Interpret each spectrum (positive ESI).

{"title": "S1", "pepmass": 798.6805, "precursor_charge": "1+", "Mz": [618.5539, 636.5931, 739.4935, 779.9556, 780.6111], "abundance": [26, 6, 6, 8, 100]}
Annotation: Ion formula C47H92NO8+; adduct and structure open. This scan alone may not settle the call. Elutes at 1438 s.

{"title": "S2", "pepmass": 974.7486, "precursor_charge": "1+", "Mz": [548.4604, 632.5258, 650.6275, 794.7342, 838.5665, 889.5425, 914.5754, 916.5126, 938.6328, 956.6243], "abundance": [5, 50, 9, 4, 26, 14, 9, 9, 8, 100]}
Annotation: Best ion formula, uncertain: C54H104NO13+. This scan alone may not settle the call. Some main peaks are unassigned, so the spectrum may be mixed. Elutes at 1439 s.

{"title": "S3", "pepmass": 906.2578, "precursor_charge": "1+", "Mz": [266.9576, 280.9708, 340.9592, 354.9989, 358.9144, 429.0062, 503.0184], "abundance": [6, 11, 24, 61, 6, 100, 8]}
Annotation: Reads as siloxane background ion. This scan alone may not settle the call. Confidence 0.93. Elutes at 1440 s.

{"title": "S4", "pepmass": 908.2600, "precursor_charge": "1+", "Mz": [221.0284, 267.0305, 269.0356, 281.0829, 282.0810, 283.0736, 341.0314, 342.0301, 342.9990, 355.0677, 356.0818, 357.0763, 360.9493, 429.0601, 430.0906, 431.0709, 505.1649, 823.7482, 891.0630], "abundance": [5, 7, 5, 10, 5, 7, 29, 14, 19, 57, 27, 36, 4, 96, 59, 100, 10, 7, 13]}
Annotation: Reads as siloxane background ion. This scan alone may not settle the call. Confidence 0.93. Elutes at 1441 s.

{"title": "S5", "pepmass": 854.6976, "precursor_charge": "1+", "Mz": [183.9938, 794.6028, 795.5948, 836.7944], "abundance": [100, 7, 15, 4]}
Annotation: Probably PC O-42:3, C50H96NO7P, as [M+H]+. This scan alone may not settle the call. Confidence 0.75. Elutes at 1444 s.

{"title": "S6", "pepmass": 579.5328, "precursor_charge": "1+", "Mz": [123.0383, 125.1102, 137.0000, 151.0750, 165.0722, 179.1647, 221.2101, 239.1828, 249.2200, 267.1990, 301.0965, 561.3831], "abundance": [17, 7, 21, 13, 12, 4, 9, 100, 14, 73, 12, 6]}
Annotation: Ion formula C37H71O4+; adduct and structure open. This scan alone may not settle the call. Elutes at 1448 s.

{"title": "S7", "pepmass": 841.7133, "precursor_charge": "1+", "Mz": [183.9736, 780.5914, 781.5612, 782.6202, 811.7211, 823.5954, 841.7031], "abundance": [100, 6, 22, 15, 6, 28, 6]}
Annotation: Best ion formula, uncertain: C49H98N2O6P+. This scan alone may not settle the call. Elutes at 1449 s.

{"title": "S8", "pepmass": 837.6793, "precursor_charge": "1+", "Mz": [146.9817, 654.6152, 778.6077], "abundance": [10, 100, 47], "annotation": ["C2H5NaO4P+", "", "C44H86NNaO6P+ (loss of C3H9N)"]}
Annotation: Probably SM 42:1;O2, C47H95N2O6P, as [M+Na]+. Confidence 0.83. Elutes at 1456 s.

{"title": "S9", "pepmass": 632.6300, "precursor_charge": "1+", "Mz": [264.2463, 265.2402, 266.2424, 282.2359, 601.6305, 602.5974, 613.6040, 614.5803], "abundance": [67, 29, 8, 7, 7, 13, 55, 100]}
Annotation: Ion formula C42H82NO2+; adduct and structure open. This scan alone may not settle the call. Some main peaks are unassigned, so the spectrum may be mixed. Elutes at 1465 s.

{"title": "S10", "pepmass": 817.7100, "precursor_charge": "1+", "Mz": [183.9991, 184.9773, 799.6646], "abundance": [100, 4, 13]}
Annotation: Best ion formula, uncertain: C47H98N2O6P+. This scan alone may not settle the call. Elutes at 1469 s.

{"title": "S11", "pepmass": 980.2753, "precursor_charge": "1+", "Mz": [221.0363, 248.8793, 264.9560, 266.8828, 280.9718, 298.9669, 324.8795, 340.9227, 354.9588, 358.9342, 414.9532, 428.9621, 502.9627, 962.9841], "abundance": [5, 4, 5, 10, 67, 14, 7, 36, 49, 8, 11, 100, 78, 4], "annotation": ["", "", "", "", "", "", "", "", "C3H8NaO18+", "C5H4NaO17+", "", "C7H9O21+", "", ""]}
Annotation: C45H51NNaO22+; most likely C45H51NO22 as [M+Na]+. No structure assigned. This scan alone may not settle the call. Confidence 0.87. Elutes at 1471 s.

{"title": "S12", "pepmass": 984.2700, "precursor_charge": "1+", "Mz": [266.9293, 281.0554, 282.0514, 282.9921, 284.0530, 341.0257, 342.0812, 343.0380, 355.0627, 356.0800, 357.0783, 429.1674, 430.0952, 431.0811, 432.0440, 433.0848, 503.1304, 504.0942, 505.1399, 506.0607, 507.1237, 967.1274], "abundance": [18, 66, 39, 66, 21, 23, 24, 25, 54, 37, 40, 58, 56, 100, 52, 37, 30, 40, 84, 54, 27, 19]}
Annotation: Reads as siloxane background ion. This scan alone may not settle the call. Confidence 0.87. Elutes at 1473 s.

{"title": "S13", "pepmass": 648.6279, "precursor_charge": "1+", "Mz": [442.2992, 592.3796, 630.6166, 631.5504], "abundance": [5, 5, 100, 8], "annotation": ["", "", "C42H80NO2+ (loss of H2O)", ""]}
Annotation: Best ion formula, uncertain: C42H82NO3+. Likely class: Sphingolipids. Confidence 0.79. Elutes at 1474 s.

{"title": "S14", "pepmass": 650.6429, "precursor_charge": "1+", "Mz": [266.2842, 284.2945, 302.3051, 614.6232, 632.6336, 650.6452], "abundance": [17, 36, 8, 7, 100, 6], "annotation": ["C18H36N+", "C18H38NO+", "C18H40NO2+", "C42H80NO+ (loss of 2 H2O)", "C42H82NO2+ (loss of H2O)", "precursor"]}
Annotation: A weak lead: Cer 42:1;O2, C42H83NO3, [M+H]+. Confidence 0.67. Elutes at 1481 s.

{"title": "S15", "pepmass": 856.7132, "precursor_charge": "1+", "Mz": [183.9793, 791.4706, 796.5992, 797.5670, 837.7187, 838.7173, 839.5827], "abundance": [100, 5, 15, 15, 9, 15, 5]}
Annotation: C50H99NO7P+; most likely C50H98NO7P as [M+H]+. No structure assigned. This scan alone may not settle the call. Confidence 0.75. Elutes at 1484 s.

{"title": "S16", "pepmass": 279.1583, "precursor_charge": "1+", "Mz": [149.0232], "abundance": [100], "annotation": ["C8H5O3+"]}
Annotation: C16H23O4+; most likely C16H22O4 as [M+H]+. No structure assigned. Likely class: Benzene and substituted derivatives. Confidence 0.88. Elutes at 1485 s.
Ranked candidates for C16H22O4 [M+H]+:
Dibutyl phthalate, CCCCOC(=O)c1ccccc1C(=O)OCCCC 0.29
Diisobutyl phthalate, CC(C)COC(=O)c1ccccc1C(=O)OCC(C)C 0.07
Octyl hydrogen phthalate, CCCCCCCCOC(=O)c1ccccc1C(=O)O 0.07
not listed 0.57

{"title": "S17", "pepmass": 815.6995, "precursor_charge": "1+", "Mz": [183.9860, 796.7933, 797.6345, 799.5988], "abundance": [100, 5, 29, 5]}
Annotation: Ion formula C47H96N2O6P+; adduct and structure open. This scan alone may not settle the call. Elutes at 1489 s.

{"title": "S18", "pepmass": 668.6536, "precursor_charge": "1+", "Mz": [252.2688, 264.2685, 265.2525, 282.2791, 300.2895, 318.3000, 368.3885, 632.6337, 650.6447], "abundance": [5, 46, 15, 66, 68, 29, 19, 22, 100], "annotation": ["C17H34N+", "C18H34N+", "C18H33O+", "C18H36NO+", "C18H38NO2+", "C18H40NO3+", "C24H50NO+", "C42H82NO2+ (loss of 2 H2O)", "C42H84NO3+ (loss of H2O)"]}
Annotation: Probably Cer 42:0;O3, C42H85NO4, as [M+H]+. Confidence 0.72. Elutes at 1489 s.

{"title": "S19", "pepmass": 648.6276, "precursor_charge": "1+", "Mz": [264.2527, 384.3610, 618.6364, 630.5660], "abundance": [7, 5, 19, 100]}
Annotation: Ion formula C42H82NO3+; adduct and structure open. This scan alone may not settle the call. Elutes at 1497 s.

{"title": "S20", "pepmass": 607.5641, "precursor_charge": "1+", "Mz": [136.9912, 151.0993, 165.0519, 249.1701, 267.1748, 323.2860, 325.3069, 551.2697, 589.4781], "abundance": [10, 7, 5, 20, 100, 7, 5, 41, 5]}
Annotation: Best ion formula, uncertain: C39H75O4+. This scan alone may not settle the call. Elutes at 1501 s.

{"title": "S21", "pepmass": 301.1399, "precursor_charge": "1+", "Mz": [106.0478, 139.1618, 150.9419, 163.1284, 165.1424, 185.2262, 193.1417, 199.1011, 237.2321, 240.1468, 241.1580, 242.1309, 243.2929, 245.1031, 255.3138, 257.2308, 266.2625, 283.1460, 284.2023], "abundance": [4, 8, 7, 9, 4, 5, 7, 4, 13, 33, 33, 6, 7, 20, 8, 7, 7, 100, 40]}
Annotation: Best ion formula, uncertain: C16H22NaO4+. This scan alone may not settle the call. Elutes at 1502 s.

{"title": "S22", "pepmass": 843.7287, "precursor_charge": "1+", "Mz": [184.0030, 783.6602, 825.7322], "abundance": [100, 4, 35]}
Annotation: Best ion formula, uncertain: C49H100N2O6P+. This scan alone may not settle the call. Elutes at 1504 s.

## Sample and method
Organism: Homo sapiens
MS platform: LTQ Velos ETD
Material: blood plasma
Clinical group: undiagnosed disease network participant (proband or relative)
Method: LC-MS/MS lipidomics positive mode
Data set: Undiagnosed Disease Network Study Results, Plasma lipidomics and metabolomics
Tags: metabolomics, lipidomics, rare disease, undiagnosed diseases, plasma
